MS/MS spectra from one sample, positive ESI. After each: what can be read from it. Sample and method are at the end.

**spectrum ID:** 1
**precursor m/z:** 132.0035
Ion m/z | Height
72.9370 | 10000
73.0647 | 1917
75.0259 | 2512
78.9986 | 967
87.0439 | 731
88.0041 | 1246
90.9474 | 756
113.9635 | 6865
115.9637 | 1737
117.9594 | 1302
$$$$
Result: Formula: undetermined. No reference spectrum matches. Retention 4.9 min.

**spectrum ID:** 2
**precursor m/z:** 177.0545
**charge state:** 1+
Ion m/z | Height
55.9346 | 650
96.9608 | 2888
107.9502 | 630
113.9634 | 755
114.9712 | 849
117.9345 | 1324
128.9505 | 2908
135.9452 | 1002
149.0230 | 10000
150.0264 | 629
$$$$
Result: Tentatively Monoethyl phthalate, CCOC(=O)c1ccccc1C(=O)O (C10H10O4, [M+H-H2O]+). Retention 4.9 min.
Possible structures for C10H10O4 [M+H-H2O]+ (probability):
  Monoethyl phthalate, CCOC(=O)c1ccccc1C(=O)O: 52%
  not listed: 48%
Annotated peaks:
  149.0230 C8H5O3+ (loss of C2H4)

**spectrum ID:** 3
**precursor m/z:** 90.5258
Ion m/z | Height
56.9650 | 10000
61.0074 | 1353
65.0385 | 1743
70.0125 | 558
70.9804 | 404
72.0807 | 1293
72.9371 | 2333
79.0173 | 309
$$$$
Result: Formula: undetermined. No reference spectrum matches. Retention 4.9 min.

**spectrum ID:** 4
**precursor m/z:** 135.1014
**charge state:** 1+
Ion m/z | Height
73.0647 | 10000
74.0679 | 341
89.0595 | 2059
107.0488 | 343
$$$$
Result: Likely 2-(2-Ethoxyethoxy)ethanol, CCOCCOCCO (C6H14O3, [M+H]+). Retention 4.9 min.
Possible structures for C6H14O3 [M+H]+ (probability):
  2-(2-Ethoxyethoxy)ethanol, CCOCCOCCO: 80%
  not listed: 20%
Annotated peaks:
  73.0647 C4H9O+ (loss of C2H6O2)
  89.0595 C4H9O2+ (loss of C2H6O)

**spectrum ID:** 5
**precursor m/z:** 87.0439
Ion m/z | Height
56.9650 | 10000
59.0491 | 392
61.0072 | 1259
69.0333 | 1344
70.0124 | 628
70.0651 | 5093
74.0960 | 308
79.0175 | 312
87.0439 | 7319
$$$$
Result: Mass differences fit H2O to 69.0333. Small ions: 69.0333 C4H5O+. Formula: undetermined. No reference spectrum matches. Retention 4.9 min.

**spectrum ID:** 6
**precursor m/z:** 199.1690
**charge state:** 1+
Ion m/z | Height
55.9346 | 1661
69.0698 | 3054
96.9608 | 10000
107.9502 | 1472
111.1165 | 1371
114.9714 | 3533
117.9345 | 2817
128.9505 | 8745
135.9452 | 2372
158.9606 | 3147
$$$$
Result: Ion formula probably C12H23O2+. Much of the strong signal is not assigned to this ion. Retention 4.9 min.

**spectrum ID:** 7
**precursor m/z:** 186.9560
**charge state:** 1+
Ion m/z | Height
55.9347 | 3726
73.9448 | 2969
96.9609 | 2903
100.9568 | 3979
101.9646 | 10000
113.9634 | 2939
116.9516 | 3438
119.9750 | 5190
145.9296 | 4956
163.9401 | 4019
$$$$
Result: Likely inorganic or metal-containing ion. Retention 4.9 min.

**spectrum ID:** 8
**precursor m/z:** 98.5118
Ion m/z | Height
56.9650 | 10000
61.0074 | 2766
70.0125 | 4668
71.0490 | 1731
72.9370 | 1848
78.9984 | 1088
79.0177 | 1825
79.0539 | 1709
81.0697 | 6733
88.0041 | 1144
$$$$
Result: Formula: undetermined. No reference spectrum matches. Retention 4.9 min.

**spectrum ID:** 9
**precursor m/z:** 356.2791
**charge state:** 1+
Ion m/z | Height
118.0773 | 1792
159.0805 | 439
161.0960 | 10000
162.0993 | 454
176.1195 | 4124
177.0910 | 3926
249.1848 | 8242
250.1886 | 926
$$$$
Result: Tentatively 1,4-bis(2-tert-butylperoxypropan-2-yl)benzene, CC(C)(C)OOC(C)(C)c1ccc(C(C)(C)OOC(C)(C)C)cc1 (C20H34O4, [M+NH4]+). Retention 4.9 min.
Possible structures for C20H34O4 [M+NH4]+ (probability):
  1,4-bis(2-tert-butylperoxypropan-2-yl)benzene, CC(C)(C)OOC(C)(C)c1ccc(C(C)(C)OOC(C)(C)C)cc1: 57%
  not listed: 43%
Annotated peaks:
  118.0773 C9H10+•
  159.0805 C11H11O+ (loss of C9H27NO3)
  161.0960 C11H13O+ (loss of C9H25NO3)
  176.1195 C12H16O+•
  177.0910 C11H13O2+ (loss of C9H25NO2)

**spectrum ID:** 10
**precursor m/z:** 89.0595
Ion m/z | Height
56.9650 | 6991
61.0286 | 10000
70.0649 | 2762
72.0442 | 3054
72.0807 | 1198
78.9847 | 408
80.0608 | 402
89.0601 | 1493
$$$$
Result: Mass differences fit C2H4 to 61.0286. Small ions: 61.0286 C2H5O2+. Formula: undetermined. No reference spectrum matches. Retention 4.9 min.

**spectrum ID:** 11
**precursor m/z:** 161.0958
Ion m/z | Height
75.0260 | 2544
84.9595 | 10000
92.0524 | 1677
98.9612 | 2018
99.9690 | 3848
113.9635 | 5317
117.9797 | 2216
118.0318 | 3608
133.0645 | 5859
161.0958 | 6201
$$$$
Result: Ion formula probably C11H13O+. Another ion of the same compound would help confirm this. Much of the strong signal is not assigned to this ion. Retention 4.9 min.

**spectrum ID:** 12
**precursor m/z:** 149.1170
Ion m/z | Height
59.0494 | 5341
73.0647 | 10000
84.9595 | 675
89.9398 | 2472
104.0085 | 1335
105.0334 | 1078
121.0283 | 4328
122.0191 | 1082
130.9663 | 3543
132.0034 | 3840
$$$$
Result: C7H17O3+; most likely C7H16O3 as [M+H]+. No structure assigned. Retention 4.9 min.

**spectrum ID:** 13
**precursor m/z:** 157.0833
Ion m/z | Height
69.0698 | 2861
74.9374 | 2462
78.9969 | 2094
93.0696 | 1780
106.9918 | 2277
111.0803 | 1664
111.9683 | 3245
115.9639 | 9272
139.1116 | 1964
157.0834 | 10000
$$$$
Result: Ion formula probably C6H14NaO3+. A better scan would help confirm this. Much of the strong signal is not assigned to this ion. Retention 4.9 min.

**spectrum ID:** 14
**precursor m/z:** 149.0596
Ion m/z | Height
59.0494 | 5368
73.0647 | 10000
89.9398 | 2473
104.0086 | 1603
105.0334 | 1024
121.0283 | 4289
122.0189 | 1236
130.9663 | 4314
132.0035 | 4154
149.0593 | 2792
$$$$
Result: The ion is C9H9O2+. Retention 5.0 min.

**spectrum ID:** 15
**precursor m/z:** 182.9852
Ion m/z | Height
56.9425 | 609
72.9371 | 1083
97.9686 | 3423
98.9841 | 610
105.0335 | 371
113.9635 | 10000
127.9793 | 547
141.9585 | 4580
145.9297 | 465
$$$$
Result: Likely inorganic or metal-containing ion. Retention 5.0 min.

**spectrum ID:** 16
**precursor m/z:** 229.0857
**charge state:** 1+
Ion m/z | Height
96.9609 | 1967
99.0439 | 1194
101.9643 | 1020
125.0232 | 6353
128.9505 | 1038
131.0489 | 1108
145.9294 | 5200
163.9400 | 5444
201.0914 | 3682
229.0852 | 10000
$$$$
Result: C14H13O3+; most likely C14H12O3 as [M+H]+. No structure assigned. Retention 5.0 min.

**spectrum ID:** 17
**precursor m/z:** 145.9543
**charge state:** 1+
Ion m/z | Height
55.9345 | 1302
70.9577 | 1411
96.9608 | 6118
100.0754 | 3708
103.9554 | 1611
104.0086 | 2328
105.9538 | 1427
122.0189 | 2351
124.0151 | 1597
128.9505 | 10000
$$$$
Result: Likely inorganic or metal-containing ion. Retention 5.0 min.

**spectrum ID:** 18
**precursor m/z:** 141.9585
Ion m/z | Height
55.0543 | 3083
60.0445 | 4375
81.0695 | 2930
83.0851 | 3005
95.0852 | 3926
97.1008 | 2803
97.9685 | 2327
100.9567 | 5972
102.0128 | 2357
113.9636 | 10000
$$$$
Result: Probably not a sample metabolite as such: iron adduct ion, FeC3H4NO2+. Retention 5.0 min.

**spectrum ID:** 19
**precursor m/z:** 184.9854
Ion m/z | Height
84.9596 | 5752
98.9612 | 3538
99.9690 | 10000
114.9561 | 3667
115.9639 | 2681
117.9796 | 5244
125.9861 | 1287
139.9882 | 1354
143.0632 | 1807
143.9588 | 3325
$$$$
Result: Likely inorganic or metal-containing ion. Retention 5.0 min.

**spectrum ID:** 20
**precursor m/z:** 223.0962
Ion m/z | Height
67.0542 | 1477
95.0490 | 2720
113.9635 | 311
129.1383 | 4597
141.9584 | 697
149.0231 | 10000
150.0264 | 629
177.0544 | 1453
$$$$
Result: Likely Diethyl phthalate, CCOC(=O)c1ccccc1C(=O)OCC (C12H14O4, [M+H]+). Retention 5.0 min.
Possible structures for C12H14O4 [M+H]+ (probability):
  Diethyl phthalate, CCOC(=O)c1ccccc1C(=O)OCC: 78%
  not listed: 22%
Annotated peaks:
  67.0542 C5H7+ (loss of C7H8O4)
  95.0490 C6H7O+ (loss of C6H8O3)
  149.0231 C8H5O3+ (loss of C4H10O)
  177.0544 C10H9O3+ (loss of C2H6O)

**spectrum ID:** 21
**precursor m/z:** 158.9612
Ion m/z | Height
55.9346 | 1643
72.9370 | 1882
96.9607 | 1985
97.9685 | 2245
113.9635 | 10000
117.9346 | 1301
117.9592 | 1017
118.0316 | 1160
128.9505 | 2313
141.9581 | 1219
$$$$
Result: Likely inorganic or metal-containing ion. Retention 5.0 min.

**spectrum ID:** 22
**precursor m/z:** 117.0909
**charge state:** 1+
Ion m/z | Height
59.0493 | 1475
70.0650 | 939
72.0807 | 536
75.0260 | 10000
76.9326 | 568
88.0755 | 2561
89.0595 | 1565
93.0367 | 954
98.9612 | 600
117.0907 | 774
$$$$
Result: Ion formula probably C6H13O2+. Much of the strong signal is not assigned to this ion. Retention 5.0 min.

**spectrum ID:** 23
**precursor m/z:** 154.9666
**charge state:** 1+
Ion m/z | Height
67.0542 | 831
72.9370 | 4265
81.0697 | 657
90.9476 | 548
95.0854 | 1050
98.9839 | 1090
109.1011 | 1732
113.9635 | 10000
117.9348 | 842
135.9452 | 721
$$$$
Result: Likely inorganic or metal-containing ion. Retention 5.0 min.

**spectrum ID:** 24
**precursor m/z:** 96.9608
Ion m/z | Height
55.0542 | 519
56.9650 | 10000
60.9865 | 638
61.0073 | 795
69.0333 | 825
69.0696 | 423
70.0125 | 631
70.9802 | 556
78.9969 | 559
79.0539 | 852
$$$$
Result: Formula: undetermined. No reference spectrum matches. Retention 5.0 min.

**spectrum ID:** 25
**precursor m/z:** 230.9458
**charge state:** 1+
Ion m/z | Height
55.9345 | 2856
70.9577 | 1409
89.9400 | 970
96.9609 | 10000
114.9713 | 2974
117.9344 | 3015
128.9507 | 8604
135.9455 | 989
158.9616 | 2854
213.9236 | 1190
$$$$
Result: Likely inorganic or metal-containing ion. Retention 5.0 min.

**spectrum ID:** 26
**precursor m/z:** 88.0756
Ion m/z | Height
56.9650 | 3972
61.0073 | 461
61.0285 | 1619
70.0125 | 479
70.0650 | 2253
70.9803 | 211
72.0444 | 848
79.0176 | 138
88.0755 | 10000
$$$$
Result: C4H10NO+; most likely C4H9NO as [M+H]+. No structure assigned. Retention 5.1 min.

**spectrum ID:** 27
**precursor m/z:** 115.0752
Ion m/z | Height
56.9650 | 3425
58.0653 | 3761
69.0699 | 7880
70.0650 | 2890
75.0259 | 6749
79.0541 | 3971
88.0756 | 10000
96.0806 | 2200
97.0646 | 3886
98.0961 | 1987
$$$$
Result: Mass differences fit H2O to 97.0646, 2 H2O to 79.0541, CH2O2 to 69.0699. Small ions: 97.0646 C6H9O+, 70.0650 C4H8N+, 69.0699 C5H9+, 58.0653 C3H8N+. Often a marker: 70.0650 (proline immonium); isomers are possible. Formula: undetermined. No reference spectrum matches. Retention 5.1 min.

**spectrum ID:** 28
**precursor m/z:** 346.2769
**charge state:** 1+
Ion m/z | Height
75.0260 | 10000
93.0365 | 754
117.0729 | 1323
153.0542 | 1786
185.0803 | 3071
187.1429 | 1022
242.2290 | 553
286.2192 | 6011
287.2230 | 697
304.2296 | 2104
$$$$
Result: Mass differences fit C3H6 to 304.2296. Formula: undetermined. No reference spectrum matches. Retention 5.1 min.

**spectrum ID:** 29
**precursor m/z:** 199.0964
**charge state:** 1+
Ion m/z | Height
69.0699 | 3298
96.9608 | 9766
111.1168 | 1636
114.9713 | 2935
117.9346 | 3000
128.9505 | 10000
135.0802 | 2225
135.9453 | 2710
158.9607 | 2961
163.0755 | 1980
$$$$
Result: The ion is C10H15O4+. Much of the strong signal is not assigned to this ion. Retention 5.1 min.

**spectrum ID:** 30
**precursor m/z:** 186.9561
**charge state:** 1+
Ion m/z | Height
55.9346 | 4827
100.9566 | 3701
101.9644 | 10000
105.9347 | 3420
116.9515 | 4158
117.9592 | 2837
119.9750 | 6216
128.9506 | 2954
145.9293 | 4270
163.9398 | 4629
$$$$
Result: Likely inorganic or metal-containing ion. Retention 5.1 min.

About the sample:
Organisms in the study include: Aspergillaceae sp., Meruliaceae sp.
MS platform: Q Exactive Plus
Run details: extract: ethanol swab extract; method: reverse phase LC-MS/MS, Q Exactive Plus; material: surface swab of wetted wood coupon (microbial growth)
Data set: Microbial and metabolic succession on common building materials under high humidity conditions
